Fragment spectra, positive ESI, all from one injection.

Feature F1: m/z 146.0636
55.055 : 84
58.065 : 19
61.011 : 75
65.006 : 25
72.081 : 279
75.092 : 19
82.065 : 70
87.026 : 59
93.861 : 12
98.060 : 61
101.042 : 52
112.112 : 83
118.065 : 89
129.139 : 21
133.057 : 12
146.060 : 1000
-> Fragments with one fitting formula: 98.060 C5H8NO+, 82.065 C5H8N+, 72.081 C4H10N+, 58.065 C3H8N+, 55.055 C4H7+. Formula: undetermined. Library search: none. The spectrum may be mixed. RT 7.2 min. Collision energy 30.

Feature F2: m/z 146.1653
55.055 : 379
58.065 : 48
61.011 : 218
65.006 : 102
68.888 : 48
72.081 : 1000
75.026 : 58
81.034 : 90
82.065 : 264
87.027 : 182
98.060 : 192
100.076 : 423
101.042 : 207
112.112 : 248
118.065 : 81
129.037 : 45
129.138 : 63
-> [M+H]+ of C7H19N3; probably spermidine, NCCCCNCCCN or a near isomer. The spectrum may be mixed. RT 7.2 min. Collision energy 30.

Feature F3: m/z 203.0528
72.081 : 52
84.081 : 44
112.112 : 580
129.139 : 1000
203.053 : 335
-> Formula: undetermined. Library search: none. The spectrum may be mixed. RT 7.2 min. Collision energy 30.

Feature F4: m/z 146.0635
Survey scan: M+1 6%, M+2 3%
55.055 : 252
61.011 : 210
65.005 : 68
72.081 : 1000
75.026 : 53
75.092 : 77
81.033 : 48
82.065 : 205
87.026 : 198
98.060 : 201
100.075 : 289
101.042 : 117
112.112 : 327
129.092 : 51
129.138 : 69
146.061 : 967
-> Mass differences fit CH3NO to 101.042, CH4S to 98.060. Fragments with one fitting formula: 100.075 C5H10NO+, 98.060 C5H8NO+, 82.065 C5H8N+, 72.081 C4H10N+, 55.055 C4H7+. Formula: undetermined. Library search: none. RT 7.2 min. Collision energy 30.

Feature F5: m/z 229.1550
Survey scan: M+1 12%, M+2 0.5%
58.065 : 8 <C3H8N+>
60.081 : 22 <C3H10N+ protonated trimethylamine>
70.065 : 32 <C4H8N+ pyrrolinium (proline/pyrrolidine immonium)>
86.096 : 5 <C5H12N+>
114.055 : 6 <C5H8NO2+>
116.071 : 9 <C5H10NO2+>
124.076 : 10 <C7H10NO+>
142.086 : 89 <C7H12NO2+ loss of C4H9NO>
170.081 : 10 <C8H12NO3+ loss of C3H9N>
229.155 : 1000 <C11H21N2O3+ (precursor)>
-> Likely Tmap, CC(C(=O)N1CCCC1C(=O)[O-])[N+](C)(C)C (C11H21N2O3, [M]+). RT 7.1 min. Collision energy 30.
Structure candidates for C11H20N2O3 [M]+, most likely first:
- Tmap, CC(C(=O)N1CCCC1C(=O)[O-])[N+](C)(C)C, p=0.71
- something else, p=0.29

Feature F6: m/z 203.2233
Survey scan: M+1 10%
58.066 : 46 <C3H8N+>
72.081 : 61 <C4H10N+>
84.081 : 49 <C5H10N+>
112.112 : 667
129.139 : 1000 <C7H17N2+ loss of C3H10N2>
203.223 : 268 <C10H27N4+ (precursor)>
-> Likely formula C10H26N4 ([M+H]+, ion C10H27N4+). RT 7.2 min. Collision energy 30.
Structure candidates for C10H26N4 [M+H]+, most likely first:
- Spermine, NCCCNCCCCNCCCN, p=0.30
- something else, p=0.70

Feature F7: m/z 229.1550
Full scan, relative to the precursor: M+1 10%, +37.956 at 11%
58.065 : 8 <C3H8N+>
60.081 : 25 <C3H10N+ protonated trimethylamine>
70.065 : 33 <C4H8N+ pyrrolinium (proline/pyrrolidine immonium)>
114.055 : 6 <C5H8NO2+>
116.071 : 6 <C5H10NO2+>
124.076 : 11 <C7H10NO+>
142.086 : 90 <C7H12NO2+ loss of C4H9NO>
170.082 : 10 <C8H12NO3+ loss of C3H9N>
229.155 : 1000 <C11H21N2O3+ (precursor)>
-> Likely Tmap, CC(C(=O)N1CCCC1C(=O)[O-])[N+](C)(C)C (C11H21N2O3, [M]+). RT 7.2 min. Collision energy 30.
Structure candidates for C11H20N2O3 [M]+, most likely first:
- Tmap, CC(C(=O)N1CCCC1C(=O)[O-])[N+](C)(C)C, p=0.71
- something else, p=0.29

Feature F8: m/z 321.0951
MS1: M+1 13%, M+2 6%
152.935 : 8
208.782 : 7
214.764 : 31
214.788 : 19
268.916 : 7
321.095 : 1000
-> Tentative composition C11H22KO8+. This ion alone may not settle the call. RT 7.2 min. Collision energy 30.

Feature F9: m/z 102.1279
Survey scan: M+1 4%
56.050 : 60
58.066 : 126 <C3H8N+ loss of C3H8>
60.045 : 74
72.081 : 44 <C4H10N+ loss of C2H6>
74.024 : 40
74.097 : 178 <C4H12N+ loss of C2H4>
84.045 : 14
85.029 : 20
102.128 : 1000 <C6H16N+ (precursor)>
-> Likely formula C6H15N ([M+H]+, ion C6H16N+). Class: Organonitrogen compounds. RT 7.1 min. Collision energy 30.
Structure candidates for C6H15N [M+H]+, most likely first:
- Triethylamine, CCN(CC)CC, p=0.44
- something else, p=0.56

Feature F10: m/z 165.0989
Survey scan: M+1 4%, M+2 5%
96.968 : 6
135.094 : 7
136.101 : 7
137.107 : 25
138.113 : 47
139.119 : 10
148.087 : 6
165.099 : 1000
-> Formula: undetermined. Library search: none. RT 7.1 min. Collision energy 30.

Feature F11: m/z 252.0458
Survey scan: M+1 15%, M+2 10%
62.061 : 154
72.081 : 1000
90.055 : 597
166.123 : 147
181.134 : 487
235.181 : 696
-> Formula: undetermined. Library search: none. RT 7.1 min. Collision energy 30.

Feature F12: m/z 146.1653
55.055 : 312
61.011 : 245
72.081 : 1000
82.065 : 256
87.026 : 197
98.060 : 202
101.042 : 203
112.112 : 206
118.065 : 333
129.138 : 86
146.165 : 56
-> [M+H]+ of C7H19N3; probably spermidine, NCCCCNCCCN or a near isomer. The spectrum may be mixed. RT 7.2 min. Collision energy 30.

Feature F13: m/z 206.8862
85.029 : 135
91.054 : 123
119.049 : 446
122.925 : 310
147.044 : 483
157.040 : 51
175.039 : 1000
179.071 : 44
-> Reads as inorganic or metal-containing ion. A better scan would help confirm this. The spectrum may be mixed. RT 7.1 min. Collision energy 30.

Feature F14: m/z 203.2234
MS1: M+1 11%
58.065 : 42 <C3H8N+>
72.081 : 60 <C4H10N+>
84.081 : 49 <C5H10N+>
112.112 : 628
129.139 : 1000 <C7H17N2+ loss of C3H10N2>
203.223 : 282 <C10H27N4+ (precursor)>
-> Likely formula C10H26N4 ([M+H]+, ion C10H27N4+). Class: Organonitrogen compounds. RT 7.2 min. Collision energy 30.
Structure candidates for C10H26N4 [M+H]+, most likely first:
- Spermine, NCCCNCCCCNCCCN, p=0.30
- something else, p=0.70

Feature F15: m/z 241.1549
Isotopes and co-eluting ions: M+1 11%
58.065 : 8 <C3H8N+>
128.107 : 11 <C7H14NO+>
139.915 : 7
196.064 : 10
196.097 : 13 <C10H14NO3+ loss of C2H7N>
241.155 : 1000 <C12H21N2O3+ (precursor)>
-> Tentative composition C12H21N2O3+. RT 7.1 min. Collision energy 30.

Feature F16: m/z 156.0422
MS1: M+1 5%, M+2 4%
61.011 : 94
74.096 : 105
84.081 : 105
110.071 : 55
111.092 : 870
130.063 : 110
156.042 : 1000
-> Formula: undetermined. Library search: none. RT 7.2 min. Collision energy 30.

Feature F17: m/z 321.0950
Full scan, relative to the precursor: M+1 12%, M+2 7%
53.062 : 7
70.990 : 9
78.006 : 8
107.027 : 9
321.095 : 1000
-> Ion formula C11H22KO8+; adduct and structure open. This ion alone may not settle the call. RT 7.1 min. Collision energy 30.

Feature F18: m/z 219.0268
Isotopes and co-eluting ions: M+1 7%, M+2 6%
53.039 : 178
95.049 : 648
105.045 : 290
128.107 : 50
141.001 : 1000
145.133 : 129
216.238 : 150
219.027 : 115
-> Fragments with one fitting formula: 95.049 C6H7O+, 53.039 C4H5+. Formula: undetermined. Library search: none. RT 7.2 min. Collision energy 30.

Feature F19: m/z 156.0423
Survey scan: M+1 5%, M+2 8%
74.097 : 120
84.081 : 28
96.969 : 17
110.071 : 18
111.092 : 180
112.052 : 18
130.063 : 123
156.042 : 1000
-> Formula: undetermined. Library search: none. RT 7.1 min. Collision energy 30.

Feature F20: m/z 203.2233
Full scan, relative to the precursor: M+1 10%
58.066 : 41 <C3H8N+>
72.081 : 68 <C4H10N+>
84.081 : 52 <C5H10N+>
112.112 : 665
129.139 : 1000 <C7H17N2+ loss of C3H10N2>
203.223 : 284 <C10H27N4+ (precursor)>
-> Likely formula C10H26N4 ([M+H]+, ion C10H27N4+). RT 7.1 min. Collision energy 30.
Structure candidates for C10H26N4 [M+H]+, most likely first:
- Spermine, NCCCNCCCCNCCCN, p=0.30
- something else, p=0.70

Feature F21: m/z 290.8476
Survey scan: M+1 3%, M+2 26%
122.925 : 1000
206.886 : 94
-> Reads as inorganic or metal-containing ion. A better scan would help confirm this. RT 7.2 min. Collision energy 30.

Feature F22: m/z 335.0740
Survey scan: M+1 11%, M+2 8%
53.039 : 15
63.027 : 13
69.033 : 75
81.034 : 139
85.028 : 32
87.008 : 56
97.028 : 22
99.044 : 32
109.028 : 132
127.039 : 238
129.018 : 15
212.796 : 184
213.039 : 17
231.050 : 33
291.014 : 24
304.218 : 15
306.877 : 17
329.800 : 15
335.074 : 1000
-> Fragments with one fitting formula: 129.018 C5H5O4+, 127.039 C6H7O3+, 109.028 C6H5O2+, 99.044 C5H7O2+, 97.028 C5H5O2+, 87.008 C3H3O3+, 85.028 C4H5O2+, 81.034 C5H5O+, 69.033 C4H5O+, 53.039 C4H5+. Formula: undetermined. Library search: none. RT 7.2 min. Collision energy 30.

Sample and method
Source: Arabidopsis thaliana
Mass spectrometer: Thermo Q Exactive HF hybrid Orbitrap
Material: plant tissue
Method: HILIC amide, positive mode
Title: Arabidopsis Nit1 knockout metabolomics
